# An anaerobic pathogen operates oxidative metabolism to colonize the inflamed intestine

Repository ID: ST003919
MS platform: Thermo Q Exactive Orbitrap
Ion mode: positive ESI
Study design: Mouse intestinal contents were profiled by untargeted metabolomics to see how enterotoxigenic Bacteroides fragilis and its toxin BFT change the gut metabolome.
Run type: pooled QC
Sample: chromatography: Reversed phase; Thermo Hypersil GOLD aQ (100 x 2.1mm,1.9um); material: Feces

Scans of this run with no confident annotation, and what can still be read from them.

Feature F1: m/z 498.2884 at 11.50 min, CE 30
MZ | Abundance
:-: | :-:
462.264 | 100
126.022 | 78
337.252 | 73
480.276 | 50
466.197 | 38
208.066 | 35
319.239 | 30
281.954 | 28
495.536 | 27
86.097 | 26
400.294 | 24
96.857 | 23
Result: Ion C26H44NO6S+, likely [M+H]+ of C26H43NO6S; structure open.

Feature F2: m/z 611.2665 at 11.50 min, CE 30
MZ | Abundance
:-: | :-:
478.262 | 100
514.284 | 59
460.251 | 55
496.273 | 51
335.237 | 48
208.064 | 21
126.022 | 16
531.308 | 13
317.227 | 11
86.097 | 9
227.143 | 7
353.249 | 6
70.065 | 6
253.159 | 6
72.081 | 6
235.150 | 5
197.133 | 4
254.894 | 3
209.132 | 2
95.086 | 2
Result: Ion C26H47N2O10S2+, likely [M+NH4]+ of C26H43NO10S2; structure open. (p = 0.77).
Structure candidates for C26H43NO10S2 [M+NH4]+, most likely first: 0.11 CC(CCC(=O)NCCS(=O)(=O)O)C1CCC2C3C(=O)CC4CC(OS(=O)(=O)O)CCC4(C)C3CC(O)C12C (in silico); 0.03 CC(CCC(=O)NCCS(=O)(=O)O)C1CCC2C3C(O)CC4CC(=O)CCC4(C)C3CC(OS(=O)(=O)O)C12C (in silico); 0.86 something else
Peak formulas, by exact mass: 514.284 C26H44NO7S+ loss of H3NO3S; 460.251 C23H40O7S+•; 253.159 C18H21O+; 227.143 C16H19O+; 208.064 C7H14NO4S+; 197.133 C15H17+; 126.022 C2H8NO3S+; 86.097 C5H12N+; 72.081 C4H10N+; 70.065 C4H8N+

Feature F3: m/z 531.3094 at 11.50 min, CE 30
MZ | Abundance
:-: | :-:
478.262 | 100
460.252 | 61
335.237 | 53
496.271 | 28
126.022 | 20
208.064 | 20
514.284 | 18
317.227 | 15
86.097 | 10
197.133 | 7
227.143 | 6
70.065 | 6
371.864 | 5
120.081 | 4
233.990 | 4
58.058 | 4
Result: Ion C26H47N2O7S+, likely [M+NH4]+ of C26H43NO7S; structure open. Class: Steroids and steroid derivatives. (p = 0.95).
Structure candidates for C26H43NO7S [M+NH4]+, most likely first: 0.30 7-oxo-taurodeoxycholate, CC(CCC(=O)NCCS(=O)(=O)O)C1CCC2C3C(=O)CC4CC(O)CCC4(C)C3CC(O)C12C; 0.70 something else
Peak formulas, by exact mass: 514.284 C26H44NO7S+ loss of NH3; 478.262 C26H40NO5S+ loss of 2 H2O + NH3; 460.252 C26H38NO4S+ loss of H9NO3; 317.227 C24H29+; 227.143 C16H19O+; 208.064 C7H14NO4S+; 197.133 C15H17+; 126.022 C2H8NO3S+; 120.081 C8H10N+; 86.097 C5H12N+; 70.065 C4H8N+

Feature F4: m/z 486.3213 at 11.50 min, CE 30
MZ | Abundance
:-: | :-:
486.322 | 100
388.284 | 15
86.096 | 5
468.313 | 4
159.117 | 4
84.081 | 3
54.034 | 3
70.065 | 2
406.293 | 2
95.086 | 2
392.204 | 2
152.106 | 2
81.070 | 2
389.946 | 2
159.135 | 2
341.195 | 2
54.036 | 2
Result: Ion formula probably C29H44NO5+. (p = 0.78).
Peak formulas, by exact mass: 486.322 C29H44NO5+ (precursor); 388.284 C24H38NO3+ loss of C5H6O2; 159.117 C12H15+; 95.086 C7H11+; 86.096 C5H12N+; 84.081 C5H10N+; 81.070 C6H9+; 70.065 C4H8N+; 54.034 C3H4N+

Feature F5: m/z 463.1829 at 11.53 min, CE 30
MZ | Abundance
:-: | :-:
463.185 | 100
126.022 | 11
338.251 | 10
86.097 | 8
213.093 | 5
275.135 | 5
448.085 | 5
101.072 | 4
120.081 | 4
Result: Likely Diferuloyl putrescine, COc1cc(C=CC(=O)NCCCCNC(=O)C=Cc2ccc(O)c(OC)c2)ccc1O (C24H28N2O6, [M+Na]+). Class: Cinnamic acids and derivatives. This ion alone may not settle the call. (p = 0.89).
Peak formulas, by exact mass: 463.185 C24H28N2NaO6+ (precursor); 120.081 C8H10N+; 101.072 C4H9N2O+; 86.097 C5H12N+

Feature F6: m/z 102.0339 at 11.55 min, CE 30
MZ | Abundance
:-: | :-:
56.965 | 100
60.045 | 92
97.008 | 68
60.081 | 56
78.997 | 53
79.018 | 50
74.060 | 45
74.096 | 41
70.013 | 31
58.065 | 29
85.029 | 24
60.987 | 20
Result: No formula scored well. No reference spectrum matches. The spectrum may be mixed.

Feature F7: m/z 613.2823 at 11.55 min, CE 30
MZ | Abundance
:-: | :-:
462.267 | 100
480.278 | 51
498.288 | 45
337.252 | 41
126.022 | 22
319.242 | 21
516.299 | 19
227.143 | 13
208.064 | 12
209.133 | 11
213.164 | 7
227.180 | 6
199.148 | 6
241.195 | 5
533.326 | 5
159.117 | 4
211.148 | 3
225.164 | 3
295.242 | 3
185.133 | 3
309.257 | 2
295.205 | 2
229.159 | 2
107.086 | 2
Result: Composition C26H49N2O10S2+; not identified further.

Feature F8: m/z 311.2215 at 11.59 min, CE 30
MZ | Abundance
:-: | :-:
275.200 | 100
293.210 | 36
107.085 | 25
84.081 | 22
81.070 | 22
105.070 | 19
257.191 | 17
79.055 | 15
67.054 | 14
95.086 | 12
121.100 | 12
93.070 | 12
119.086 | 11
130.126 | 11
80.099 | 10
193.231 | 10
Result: Precursor loses 2 H2O to 275.200, 3 H2O to 257.191. Small ions: 119.086 C9H11+, 107.085 C8H11+, 105.070 C8H9+, 95.086 C7H11+, 93.070 C7H9+, 84.081 C5H10N+, 81.070 C6H9+, 79.055 C6H7+, 67.054 C5H7+. Commonly read as 84.081 (lysine or pipecolate immonium), though other structures fit. No formula scored well. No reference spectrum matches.

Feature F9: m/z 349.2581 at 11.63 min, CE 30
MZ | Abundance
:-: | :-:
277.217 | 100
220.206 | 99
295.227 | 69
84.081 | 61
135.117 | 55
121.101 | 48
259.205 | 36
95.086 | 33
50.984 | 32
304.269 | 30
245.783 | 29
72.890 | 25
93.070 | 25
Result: Precursor loses 3 H2O to 295.227. Small ions: 135.117 C10H15+, 121.101 C9H13+, 95.086 C7H11+, 93.070 C7H9+, 84.081 C5H10N+. Commonly read as 84.081 (lysine or pipecolate immonium), though other structures fit. No formula scored well. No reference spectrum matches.

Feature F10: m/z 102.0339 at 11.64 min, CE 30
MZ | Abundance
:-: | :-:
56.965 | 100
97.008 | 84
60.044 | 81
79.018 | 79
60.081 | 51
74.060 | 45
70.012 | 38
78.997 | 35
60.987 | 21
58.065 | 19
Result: No formula scored well. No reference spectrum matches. The spectrum may be mixed.

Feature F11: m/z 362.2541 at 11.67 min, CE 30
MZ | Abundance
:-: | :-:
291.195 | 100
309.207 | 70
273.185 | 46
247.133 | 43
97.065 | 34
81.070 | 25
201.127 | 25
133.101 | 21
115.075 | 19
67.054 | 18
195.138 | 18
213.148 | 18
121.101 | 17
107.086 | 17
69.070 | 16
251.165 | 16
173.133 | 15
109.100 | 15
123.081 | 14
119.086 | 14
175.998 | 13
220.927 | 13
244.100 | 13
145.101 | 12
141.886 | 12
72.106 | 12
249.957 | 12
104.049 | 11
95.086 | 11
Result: Ion C18H36NO6+, likely [M+NH4]+ of C18H32O6; structure open. (p = 0.79).
Structure candidates for C18H32O6 [M+NH4]+, most likely first: 0.22 delta14-10-PhytoF, CCC(O)C=CC1OC(C(O)CCCCCCCC(=O)O)CC1O; 0.08 delta10-13-PhytoF, CCC1OC(C(O)C=CC(O)CCCCCCCC(=O)O)CC1O; 0.07 FA 18:2+4O, CCC(O)C1CC(O)C(C=CC(O)CCCCCCCC(=O)O)O1; 0.06 delta14-9-PhytoF, CCC(O)C=CC(O)C1CC(O)C(CCCCCCCC(=O)O)O1; 0.57 something else
Peak formulas, by exact mass: 309.207 C18H29O4+ loss of 2 H2O + NH3; 291.195 C18H27O3+ loss of H9NO3; 273.185 C18H25O2+ loss of H11NO4; 251.165 C15H23O3+; 213.148 C12H21O3+; 195.138 C12H19O2+; 173.133 C13H17+; 145.101 C11H13+; 133.101 C10H13+; 123.081 C8H11O+; 121.101 C9H13+; 119.086 C9H11+; 115.075 C6H11O2+; 109.100 C8H13+; 107.086 C8H11+; 97.065 C6H9O+; 95.086 C7H11+; 81.070 C6H9+; 69.070 C5H9+; 67.054 C5H7+

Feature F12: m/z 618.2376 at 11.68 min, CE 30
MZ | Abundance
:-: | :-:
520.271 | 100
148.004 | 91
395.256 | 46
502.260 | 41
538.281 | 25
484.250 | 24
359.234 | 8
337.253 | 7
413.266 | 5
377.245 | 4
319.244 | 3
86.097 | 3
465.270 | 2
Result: Tentatively 3-Sulfocholyltaurine, CC(CCC(=O)NCCS(=O)(=O)O)C1CCC2C3C(O)CC4CC(OS(=O)(=O)O)CCC4(C)C3CC(O)C12C or a related isomer (C26H45NO10S2, [M+Na]+). Class: Steroids and steroid derivatives. (p = 0.52).
Structure candidates for C26H45NO10S2 [M+Na]+, most likely first: 0.14 3-Sulfocholyltaurine, CC(CCC(=O)NCCS(=O)(=O)O)C1CCC2C3C(O)CC4CC(OS(=O)(=O)O)CCC4(C)C3CC(O)C12C; 0.09 CC(CCC(=O)NCCS(=O)(=O)O)C1CCC2C3C(OS(=O)(=O)O)CC4CC(O)CCC4(C)C3CC(O)C12C; 0.07 CC(CCC(=O)NCCS(=O)(=O)O)C1CCC2C3C(OS(=O)(=O)O)C(O)C4CC(O)CCC4(C)C3CCC12C; 0.70 something else
Peak formulas, by exact mass: 538.281 C26H45NNaO7S+ loss of SO3; 520.271 C26H43NNaO6S+ loss of H2O4S; 502.260 C25H42O8S+•; 484.250 C25H40O7S+•; 413.266 C24H38NaO4+

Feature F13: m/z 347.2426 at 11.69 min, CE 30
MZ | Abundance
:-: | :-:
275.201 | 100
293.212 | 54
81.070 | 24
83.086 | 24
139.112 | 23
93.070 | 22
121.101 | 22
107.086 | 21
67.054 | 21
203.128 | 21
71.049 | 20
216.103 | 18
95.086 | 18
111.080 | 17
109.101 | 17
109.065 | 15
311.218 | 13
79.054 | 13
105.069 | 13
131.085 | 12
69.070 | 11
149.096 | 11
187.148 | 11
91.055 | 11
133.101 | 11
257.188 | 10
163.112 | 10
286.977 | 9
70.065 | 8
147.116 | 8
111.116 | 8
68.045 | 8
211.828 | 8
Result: Tentatively the lipid FA 18:1;O4 (C18H34O6, [M+H]+). (p = 0.67).
Peak formulas, by exact mass: 293.212 C18H29O3+ loss of 3 H2O; 275.201 C18H27O2+ loss of H8O4; 203.128 C10H19O4+; 187.148 C14H19+; 163.112 C11H15O+; 149.096 C10H13O+; 147.116 C11H15+; 139.112 C9H15O+; 133.101 C10H13+; 131.085 C10H11+; 121.101 C9H13+; 111.116 C8H15+; 111.080 C7H11O+; 109.101 C8H13+; 109.065 C7H9O+; 107.086 C8H11+; 105.069 C8H9+; 95.086 C7H11+; 93.070 C7H9+; 91.055 C7H7+; 83.086 C6H11+; 81.070 C6H9+; 79.054 C6H7+; 71.049 C4H7O+; 69.070 C5H9+; 67.054 C5H7+

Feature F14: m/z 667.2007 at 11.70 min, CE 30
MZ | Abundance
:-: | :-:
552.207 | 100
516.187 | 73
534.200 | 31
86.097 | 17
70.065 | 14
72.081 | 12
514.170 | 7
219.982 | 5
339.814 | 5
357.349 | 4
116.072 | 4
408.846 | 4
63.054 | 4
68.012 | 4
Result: Small ions: 86.097 C5H12N+, 72.081 C4H10N+, 70.065 C4H8N+. Commonly read as 86.097 (leucine or isoleucine immonium), though other structures fit. No formula scored well. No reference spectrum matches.

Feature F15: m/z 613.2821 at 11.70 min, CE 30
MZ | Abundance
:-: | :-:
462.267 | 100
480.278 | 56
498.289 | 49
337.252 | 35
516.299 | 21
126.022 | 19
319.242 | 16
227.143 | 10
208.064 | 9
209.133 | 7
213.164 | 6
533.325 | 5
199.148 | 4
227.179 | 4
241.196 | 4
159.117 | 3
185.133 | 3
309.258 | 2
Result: Composition C26H49N2O10S2+; not identified further.

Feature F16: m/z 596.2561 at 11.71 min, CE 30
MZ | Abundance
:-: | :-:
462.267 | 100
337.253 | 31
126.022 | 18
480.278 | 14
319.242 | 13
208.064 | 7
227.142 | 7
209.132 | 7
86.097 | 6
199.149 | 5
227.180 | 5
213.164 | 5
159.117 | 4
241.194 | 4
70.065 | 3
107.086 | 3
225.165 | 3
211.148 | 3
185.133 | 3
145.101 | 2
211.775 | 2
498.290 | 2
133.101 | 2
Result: Ion formula probably C26H46NO10S2+.
